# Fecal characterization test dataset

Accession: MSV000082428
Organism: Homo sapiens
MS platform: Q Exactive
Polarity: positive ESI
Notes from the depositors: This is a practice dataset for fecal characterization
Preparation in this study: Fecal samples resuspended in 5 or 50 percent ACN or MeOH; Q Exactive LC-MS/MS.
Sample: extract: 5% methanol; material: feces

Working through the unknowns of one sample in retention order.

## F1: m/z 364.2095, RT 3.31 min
154.084 → 5 <C6H13NNaO2+>; 233.115 → 8 <C12H18NaO3+>; 251.125 → 14 <C12H20NaO4+>; 346.199 → 43 <C18H29NNaO4+>; 347.203 → 4;
364.210 → 100 <C18H31NNaO5+ (precursor)>
Result: Likely formula C18H31NO5 ([M+Na]+, ion C18H31NNaO5+).

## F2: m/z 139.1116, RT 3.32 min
55.055 → 18 <C4H7+>; 56.965 → 79; 67.055 → 16 <C5H7+>; 69.070 → 49 <C5H9+>; 79.054 → 21 <C6H7+>;
81.070 → 39 <C6H9+>; 83.049 → 17 <C5H7O+>; 93.070 → 53 <C7H9+>; 95.086 → 43 <C7H11+>; 97.065 → 27 <C6H9O+>;
97.101 → 7 <C7H13+>; 111.080 → 8 <C7H11O+>; 121.101 → 43 <C9H13+>; 139.112 → 100 <C9H15O+ (precursor)>
Result: Composition C9H15O+; not identified further.
Structure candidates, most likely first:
- Trans,cis-2,6-Nonadienal, CCC=CCCC=CC=O as [M+H]+ (0.10)
- 4-Hydroxynonenal, CCCCCC(O)C=CC=O as [M+H-H2O]+ (0.05)
- 2-prop-2-enylcyclohexan-1-one, C=CCC1CCCCC1=O as [M+H]+ (0.03)
- none of these (0.82)

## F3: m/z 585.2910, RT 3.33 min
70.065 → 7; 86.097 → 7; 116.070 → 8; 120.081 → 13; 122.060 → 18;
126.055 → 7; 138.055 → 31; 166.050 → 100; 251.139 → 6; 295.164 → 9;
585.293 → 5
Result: By mass alone: 138.055 C7H8NO2+, 126.055 C6H8NO2+, 122.060 C7H8NO+, 120.081 C8H10N+, 116.070 C5H10NO2+, 86.097 C5H12N+, 70.065 C4H8N+. Formula candidates: C30H41N4O8+ (score 0.10, explains 96%). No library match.

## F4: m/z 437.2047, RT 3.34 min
70.065 → 14 <C4H8N+>; 72.081 → 7 <C4H10N+>; 81.070 → 4 <C6H9+>; 84.081 → 18 <C5H10N+>; 86.097 → 5 <C5H12N+>;
110.071 → 3; 112.129 → 3; 120.081 → 4 <C8H10N+>; 124.865 → 4; 130.087 → 11 <C6H12NO2+>;
133.101 → 4 <C10H13+>; 290.213 → 5; 308.220 → 5; 437.203 → 100 <C23H30N2NaO5+ (precursor)>
Result: Likely formula C23H30N2O5 ([M+Na]+, ion C23H30N2NaO5+). Class: Phenols. This ion alone may not settle the call.

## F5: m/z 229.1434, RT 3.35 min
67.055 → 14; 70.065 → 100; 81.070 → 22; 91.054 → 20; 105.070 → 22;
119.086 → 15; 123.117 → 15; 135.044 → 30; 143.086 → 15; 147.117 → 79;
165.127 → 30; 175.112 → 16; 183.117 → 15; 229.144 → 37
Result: Precursor loses 3 H2O to 175.112, CH2O2 + H2O to 165.127. By mass alone: 165.127 C11H17O+, 123.117 C9H15+, 81.070 C6H9+, 70.065 C4H8N+, 67.055 C5H7+. Commonly read as 70.065 (proline immonium), though other structures fit. No formula scored well. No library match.

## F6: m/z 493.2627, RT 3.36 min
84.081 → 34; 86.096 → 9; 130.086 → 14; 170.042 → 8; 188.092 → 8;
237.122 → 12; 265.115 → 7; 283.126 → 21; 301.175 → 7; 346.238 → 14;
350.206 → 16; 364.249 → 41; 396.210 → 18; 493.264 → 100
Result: By mass alone: 130.086 C6H12NO2+, 86.096 C5H12N+, 84.081 C5H10N+. Commonly read as 86.096 (leucine or isoleucine immonium), 84.081 (lysine or pipecolate immonium), though other structures fit. Formula candidates: C22H38N4NaO7+ (score 0.12, explains 98%). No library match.

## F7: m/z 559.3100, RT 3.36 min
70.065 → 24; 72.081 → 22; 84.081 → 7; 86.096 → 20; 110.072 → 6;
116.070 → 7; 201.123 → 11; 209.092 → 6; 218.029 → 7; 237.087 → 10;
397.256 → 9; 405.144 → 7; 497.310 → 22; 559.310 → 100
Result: By mass alone: 116.070 C5H10NO2+, 86.096 C5H12N+, 84.081 C5H10N+, 72.081 C4H10N+, 70.065 C4H8N+. Commonly read as 86.096 (leucine or isoleucine immonium), 84.081 (lysine or pipecolate immonium), 70.065 (proline immonium), though other structures fit. No formula scored well. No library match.

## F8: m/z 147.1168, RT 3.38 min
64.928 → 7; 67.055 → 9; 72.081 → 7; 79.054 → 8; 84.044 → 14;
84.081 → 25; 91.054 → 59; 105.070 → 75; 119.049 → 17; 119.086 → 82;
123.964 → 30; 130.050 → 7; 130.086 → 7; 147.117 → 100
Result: Precursor loses C2H4 to 119.086, C3H6 to 105.070, C4H8 to 91.054. By mass alone: 119.086 C9H11+, 105.070 C8H9+, 91.054 C7H7+, 79.054 C6H7+, 67.055 C5H7+. Commonly read as 91.054 (benzyl or tropylium), though other structures fit. No formula scored well. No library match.

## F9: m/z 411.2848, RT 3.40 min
70.065 → 100 <C4H8N+>; 72.081 → 41 <C4H10N+>; 87.092 → 19 <C4H11N2+>; 120.081 → 14 <C8H10N+>; 139.050 → 9 <C6H7N2O2+>;
263.139 → 17; 264.143 → 11; 340.227 → 17 <C22H30NO2+>; 357.254 → 18 <C22H33N2O2+>; 375.265 → 25 <C22H35N2O3+>;
388.081 → 9; 393.228 → 14; 393.277 → 35; 411.286 → 14 <C22H39N2O5+ (precursor)>
Result: Likely formula C22H38N2O5 ([M+H]+, ion C22H39N2O5+).

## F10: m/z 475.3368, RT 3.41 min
70.065 → 22 <C4H8N+>; 84.081 → 75 <C5H10N+>; 86.096 → 11 <C5H12N+>; 128.070 → 27 <C6H10NO2+>; 130.086 → 57 <C6H12NO2+>;
139.111 → 10 <C9H15O+>; 147.112 → 18 <C6H15N2O2+>; 189.124 → 28 <C8H17N2O3+>; 211.132 → 18 <C12H19O3+>; 271.201 → 53 <C14H27N2O3+>;
275.200 → 12; 293.211 → 100; 311.221 → 51 <C18H31O4+>; 343.223 → 19 <C17H31N2O5+>
Result: Tentative composition C24H47N2O7+.

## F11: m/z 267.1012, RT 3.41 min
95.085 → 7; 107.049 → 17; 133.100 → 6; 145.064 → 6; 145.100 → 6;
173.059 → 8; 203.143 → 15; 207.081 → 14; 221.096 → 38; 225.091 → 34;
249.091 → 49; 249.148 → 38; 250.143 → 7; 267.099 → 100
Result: Precursor loses H2O to 249.091, C2H2O to 225.091, CH2O2 to 221.096, C2H4O2 to 207.081. By mass alone: 107.049 C7H7O+, 95.085 C7H11+. No formula scored well. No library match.

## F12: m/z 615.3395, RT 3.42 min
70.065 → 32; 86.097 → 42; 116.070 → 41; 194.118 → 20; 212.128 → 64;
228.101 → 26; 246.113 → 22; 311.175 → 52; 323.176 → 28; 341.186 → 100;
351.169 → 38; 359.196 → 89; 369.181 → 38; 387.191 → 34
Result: By mass alone: 116.070 C5H10NO2+, 86.097 C5H12N+, 70.065 C4H8N+. Commonly read as 86.097 (leucine or isoleucine immonium), 70.065 (proline immonium), though other structures fit. No formula scored well. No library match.

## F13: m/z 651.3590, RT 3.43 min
86.096 → 39 <C5H12N+>; 116.071 → 47 <C5H10NO2+>; 212.128 → 38 <C11H18NO3+>; 228.102 → 24 <C14H14NO2+>; 229.155 → 30 <C11H21N2O3+>;
264.123 → 72 <C14H18NO4+>; 311.175 → 93 <C19H23N2O2+>; 339.170 → 43 <C20H23N2O3+>; 341.186 → 100 <C20H25N2O3+>; 359.197 → 74 <C20H27N2O4+>;
369.181 → 49 <C21H25N2O4+>; 387.191 → 37 <C21H27N2O5+>; 452.254 → 26 <C28H36O5+•>; 482.265 → 25 <C29H38O6+•>
Result: Tentative composition C32H51N4O10+.

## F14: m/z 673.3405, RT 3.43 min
138.052 → 30 <C5H9NNaO2+>; 206.078 → 17 <C9H13NNaO3+>; 301.153 → 31 <C15H22N2NaO3+>; 304.115 → 24; 319.163 → 61 <C15H24N2NaO4+>;
343.163 → 21 <C17H24N2NaO4+>; 364.220 → 27 <C17H31N3NaO4+>; 368.231 → 24 <C20H31N3NaO2+>; 414.236 → 34 <C21H33N3NaO4+>; 456.247 → 26 <C23H35N3NaO5+>;
511.288 → 64; 553.298 → 53; 637.320 → 18; 673.343 → 100 <C32H50N4NaO10+ (precursor)>
Result: Likely formula C32H50N4O10 ([M+Na]+, ion C32H50N4NaO10+). Class: Carboxylic acids and derivatives.
Structure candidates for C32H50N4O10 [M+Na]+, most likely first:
- CC(C)CC(NC(=O)C(Cc1ccccc1)NCC(=O)C(O)C(O)C(O)CO)C(=O)NC(CC(C)C)C(=O)N1CCCC1C(=O)O (in silico) (0.06)
- CCC(C)C(NC(=O)C(Cc1ccccc1)NCC(=O)C(O)C(O)C(O)CO)C(=O)NC(CC(C)C)C(=O)N1CCCC1C(=O)O (in silico) (0.03)
- CCC(C)C(NC(=O)C(CC(C)C)NC(=O)C(Cc1ccccc1)NCC(=O)C(O)C(O)C(O)CO)C(=O)N1CCCC1C(=O)O (in silico) (0.03)
- none of these (0.88)

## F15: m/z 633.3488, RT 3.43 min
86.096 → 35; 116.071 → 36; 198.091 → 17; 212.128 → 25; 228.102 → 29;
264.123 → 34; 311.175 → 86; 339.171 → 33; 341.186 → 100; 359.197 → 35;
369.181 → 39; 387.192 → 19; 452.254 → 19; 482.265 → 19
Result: By mass alone: 116.071 C5H10NO2+, 86.096 C5H12N+. Commonly read as 86.096 (leucine or isoleucine immonium), though other structures fit. Formula candidates: C32H49N4O9+ (score 0.09, explains 100%). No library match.
